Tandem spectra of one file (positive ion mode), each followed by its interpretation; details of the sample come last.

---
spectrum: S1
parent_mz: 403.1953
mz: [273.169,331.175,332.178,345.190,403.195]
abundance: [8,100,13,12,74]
label: ["C12H26NaO5+",null,null,"C15H30NaO7+ (loss of C2H2O2)","C17H32NaO9+ (precursor)"]
Annotation: Likely formula C17H32O9 ([M+Na]+, ion C17H32NaO9+). Class: Carboxylic acids and derivatives. Retention time: 257 s.
Candidates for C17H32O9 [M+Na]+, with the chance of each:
C=CCOCCOCCOCCOCCOCCOCCOCC(=O)O (21%)
C=COCCOCCOCCOCCOCCOCCOCCC(=O)O (13%)
C=CC(=O)OCCOCCOCCOCCOCCOCCOCCO (4%)
something else (62%)

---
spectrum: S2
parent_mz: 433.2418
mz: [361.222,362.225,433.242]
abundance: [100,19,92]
label: ["C16H34NaO7+ (loss of C3H4O2)",null,"C19H38NaO9+ (precursor)"]
Annotation: Likely formula C19H38O9 ([M+Na]+, ion C19H38NaO9+). Class: Carboxylic acids and derivatives. Retention time: 258 s.
Candidates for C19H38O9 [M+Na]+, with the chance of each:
CCCCOCCOCCOCCOCCOCCOCCOCCC(=O)O (23%)
something else (77%)

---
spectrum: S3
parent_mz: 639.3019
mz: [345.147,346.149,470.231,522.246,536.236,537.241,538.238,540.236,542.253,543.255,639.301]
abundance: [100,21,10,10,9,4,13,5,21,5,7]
label: [null,null,null,null,"C30H34NO8+",null,"C32H32N3O5+","C28H34N3O8+ (loss of C5H9NO)","C28H36N3O8+ (loss of C5H7NO)",null,"C33H43N4O9+ (precursor)"]
Annotation: Likely formula C33H42N4O9 ([M+H]+, ion C33H43N4O9+). Class: Tetrapyrroles and derivatives. This scan alone may not settle the call. Retention time: 259 s.

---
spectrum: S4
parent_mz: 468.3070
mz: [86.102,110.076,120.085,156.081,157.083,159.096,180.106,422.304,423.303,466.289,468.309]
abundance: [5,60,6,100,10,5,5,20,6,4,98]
label: [null,null,null,"C11H10N+",null,null,null,"C23H40N3O4+ (loss of CH2O2)",null,null,"C24H42N3O6+ (precursor)"]
Annotation: Likely formula C24H41N3O6 ([M+H]+, ion C24H42N3O6+). This scan alone may not settle the call. Retention time: 260 s.

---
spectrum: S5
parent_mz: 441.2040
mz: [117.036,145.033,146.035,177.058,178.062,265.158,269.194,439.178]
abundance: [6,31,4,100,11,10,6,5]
label: ["C8H5O+",null,null,null,null,"C14H21N2O3+ from *NCCCCNC(=O)C=Cc1ccc(O)c(OC)c1","C19H25O+",null]
Annotation: [M+H]+ of C24H28N2O6, probably Diferuloyl putrescine, COc1cc(C=CC(=O)NCCCCNC(=O)C=Cc2ccc(O)c(OC)c2)ccc1O. Class: Cinnamic acids and derivatives. Retention time: 262 s.
Candidates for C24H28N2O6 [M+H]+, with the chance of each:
Diferuloyl putrescine, COc1cc(C=CC(=O)NCCCCNC(=O)C=Cc2ccc(O)c(OC)c2)ccc1O (81%)
something else (19%)

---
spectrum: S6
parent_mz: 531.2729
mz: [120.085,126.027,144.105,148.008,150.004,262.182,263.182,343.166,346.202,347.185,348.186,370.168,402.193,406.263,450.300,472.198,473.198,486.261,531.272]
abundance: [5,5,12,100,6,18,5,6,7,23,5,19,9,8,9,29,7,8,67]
label: ["C5H14NS+",null,null,"C4H6NO3S+","C3H4NO6+",null,null,"C14H28N2NaO4S+",null,null,null,"C16H29NNaO5S+",null,null,null,"C20H35NNaO8S+ (loss of C3H9N)",null,null,"C23H44N2NaO8S+ (precursor)"]
Annotation: Likely formula C23H44N2O8S ([M+Na]+, ion C23H44N2NaO8S+). Retention time: 262 s.
Candidates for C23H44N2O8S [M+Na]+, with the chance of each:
C[N+](C)(C)CC(CC(=O)[O-])OC(=O)CCCCCCCCCCCCC(=O)NCCS(=O)(=O)O (in silico) (20%)
something else (80%)

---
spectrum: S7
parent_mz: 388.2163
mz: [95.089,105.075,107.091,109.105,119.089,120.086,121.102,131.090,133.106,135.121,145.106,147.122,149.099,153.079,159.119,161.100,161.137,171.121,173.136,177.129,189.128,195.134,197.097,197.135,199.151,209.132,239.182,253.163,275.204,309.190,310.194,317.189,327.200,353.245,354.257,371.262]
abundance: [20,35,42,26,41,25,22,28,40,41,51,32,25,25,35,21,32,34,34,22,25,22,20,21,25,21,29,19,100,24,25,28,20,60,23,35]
label: [null,"C5H13S+",null,null,"C6H15S+",null,"C9H13+","C7H15S+","C7H17S+",null,"C8H17S+","C8H19S+","C10H13O+","C5H13O5+","C12H15+","C8H17OS+","C9H21S+","C10H19S+","C10H21S+","C12H17O+","C13H17O+",null,"C14H13O+","C15H17+","C15H19+",null,"C18H23+",null,"C18H27O2+","C18H29O2S+ (loss of CH5NO3)",null,null,"C18H31O3S+ (loss of CH3NO2)",null,null,null]
Annotation: Ion formula probably C19H34NO5S+. Retention time: 267 s.

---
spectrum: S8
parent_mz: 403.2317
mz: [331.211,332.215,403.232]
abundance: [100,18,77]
label: ["C15H32NaO6+ (loss of C3H4O2)",null,"C18H36NaO8+ (precursor)"]
Annotation: Likely formula C18H36O8 ([M+Na]+, ion C18H36NaO8+). Retention time: 268 s.
Candidates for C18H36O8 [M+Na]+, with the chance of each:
CC(O)COC(C)COC(C)COC(C)COC(C)COCCC(=O)O (30%)
CCC(C)COCCOCCOCCOCCOCCOCCC(=O)O (12%)
CC(O)COC(C)COC(C)COC(C)COC(C)COC(C)C(=O)O (in silico) (3%)
something else (55%)

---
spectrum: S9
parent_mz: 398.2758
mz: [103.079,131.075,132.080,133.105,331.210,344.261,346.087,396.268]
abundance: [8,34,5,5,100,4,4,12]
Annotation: Ion formula probably C18H40NO8+. Another ion of the same compound would help confirm this. Retention time: 268 s.

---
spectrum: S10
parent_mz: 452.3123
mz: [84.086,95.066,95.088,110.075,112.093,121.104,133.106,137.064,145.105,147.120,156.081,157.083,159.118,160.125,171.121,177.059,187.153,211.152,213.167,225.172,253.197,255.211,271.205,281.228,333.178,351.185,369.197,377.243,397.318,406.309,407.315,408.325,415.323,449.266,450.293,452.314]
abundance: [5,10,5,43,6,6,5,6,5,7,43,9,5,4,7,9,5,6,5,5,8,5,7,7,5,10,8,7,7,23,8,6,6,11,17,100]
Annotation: Ion formula C24H42N3O5+; adduct and structure open. This scan alone may not settle the call. Retention time: 274 s.

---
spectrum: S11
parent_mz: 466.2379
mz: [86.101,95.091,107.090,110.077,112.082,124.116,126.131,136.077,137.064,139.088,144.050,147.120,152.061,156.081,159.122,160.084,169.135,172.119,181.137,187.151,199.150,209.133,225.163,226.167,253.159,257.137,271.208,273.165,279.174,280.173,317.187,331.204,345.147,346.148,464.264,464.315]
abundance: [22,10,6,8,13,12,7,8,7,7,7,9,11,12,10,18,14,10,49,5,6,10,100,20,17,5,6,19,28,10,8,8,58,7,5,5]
label: [null,null,null,null,null,null,null,"C8H10NO+","C5H13O2S+","C7H11N2O+","C6H10NOS+","C8H19S+",null,null,"C9H19S+",null,"C9H17N2O+",null,null,null,"C15H19+",null,"C12H21N2O2+",null,null,null,"C19H27O+",null,null,null,"C18H25N2O3+","C19H27N2O3+","C18H21N2O5+",null,null,null]
Annotation: Likely formula C23H35N3O5S ([M+H]+, ion C23H36N3O5S+). Retention time: 276 s.

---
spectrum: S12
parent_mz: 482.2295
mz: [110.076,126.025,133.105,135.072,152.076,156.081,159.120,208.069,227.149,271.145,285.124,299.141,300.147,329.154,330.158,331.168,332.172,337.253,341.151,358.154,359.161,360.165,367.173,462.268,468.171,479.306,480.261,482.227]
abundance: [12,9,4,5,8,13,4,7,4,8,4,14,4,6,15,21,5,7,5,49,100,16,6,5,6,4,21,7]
label: [null,null,null,null,null,"C11H10N+","C12H15+",null,null,"C16H19N2O2+",null,"C17H19N2O3+",null,null,null,"C18H23N2O4+",null,null,"C19H21N2O4+",null,"C19H23N2O5+",null,null,null,null,null,null,null]
Annotation: Likely formula C26H31N3O6 ([M+H]+, ion C26H32N3O6+). This scan alone may not settle the call. Retention time: 280 s.

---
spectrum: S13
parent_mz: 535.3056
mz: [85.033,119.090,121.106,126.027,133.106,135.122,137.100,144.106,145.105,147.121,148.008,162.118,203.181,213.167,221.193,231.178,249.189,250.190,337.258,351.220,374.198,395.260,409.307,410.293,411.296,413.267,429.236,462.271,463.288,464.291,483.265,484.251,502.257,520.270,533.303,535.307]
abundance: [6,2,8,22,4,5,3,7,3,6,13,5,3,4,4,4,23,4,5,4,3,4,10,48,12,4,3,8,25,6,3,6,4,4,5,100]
label: [null,"C6H15S+",null,null,"C7H17S+",null,null,null,"C8H17S+","C8H19S+","C4H6NO3S+",null,"C15H23+",null,"C15H25O+",null,null,null,null,null,null,null,null,"C23H40NO5+",null,"C21H37N2O6+","C22H37O6S+",null,null,null,null,null,null,null,null,null]
Annotation: Ion formula probably C25H47N2O8S+. Retention time: 281 s.
Candidates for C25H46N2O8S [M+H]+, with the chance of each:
C[N+](C)(C)CC(CC(=O)[O-])OC(=O)CCCCCCCC=CCCCCCC(=O)NCCS(=O)(=O)O (in silico) (22%)
something else (78%)

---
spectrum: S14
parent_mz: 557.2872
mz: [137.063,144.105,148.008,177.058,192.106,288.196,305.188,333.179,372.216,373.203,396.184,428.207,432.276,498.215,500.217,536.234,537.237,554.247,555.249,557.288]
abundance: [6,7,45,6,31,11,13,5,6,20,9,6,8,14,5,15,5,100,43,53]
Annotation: Ion formula probably C25H46N2NaO8S+. Another ion of the same compound would help confirm this. Retention time: 281 s.

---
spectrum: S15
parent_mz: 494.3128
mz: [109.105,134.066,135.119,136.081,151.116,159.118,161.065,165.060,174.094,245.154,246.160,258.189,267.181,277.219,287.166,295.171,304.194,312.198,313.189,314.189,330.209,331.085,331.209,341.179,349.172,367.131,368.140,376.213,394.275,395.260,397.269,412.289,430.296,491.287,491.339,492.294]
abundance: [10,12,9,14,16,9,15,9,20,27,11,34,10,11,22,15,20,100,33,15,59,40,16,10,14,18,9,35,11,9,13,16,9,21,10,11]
label: [null,null,"C10H15+",null,null,"C12H15+",null,null,"C11H12NO+","C16H21O2+",null,"C17H24NO+","C12H27O6+","C18H29O2+","C18H23O3+",null,"C18H26NO3+",null,null,null,"C20H28NO3+",null,null,null,"C19H25O6+",null,null,"C21H30NO5+",null,"C26H35O3+ (loss of CH9NO4)",null,"C26H38NO3+ (loss of CH6O4)",null,null,null,null]
Annotation: Ion formula probably C27H44NO7+. The call may need more than this one scan. Retention time: 286 s.

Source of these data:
Sample origin: Mus musculus
Instrument: impact
Preparation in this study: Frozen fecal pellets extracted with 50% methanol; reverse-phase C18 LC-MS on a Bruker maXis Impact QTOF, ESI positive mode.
Latitude and longitude as deposited: 32.84 N, 117.26 W
Material: feces
Health: Chagas disease (infected)
Method: LC-MS C18 positive ESI, maXis Impact
Treatment: Trypanosoma cruzi infection (CL+Luc)
Time: day 3 post-infection
Extract: 50% methanol
Infection phase: post
MassIVE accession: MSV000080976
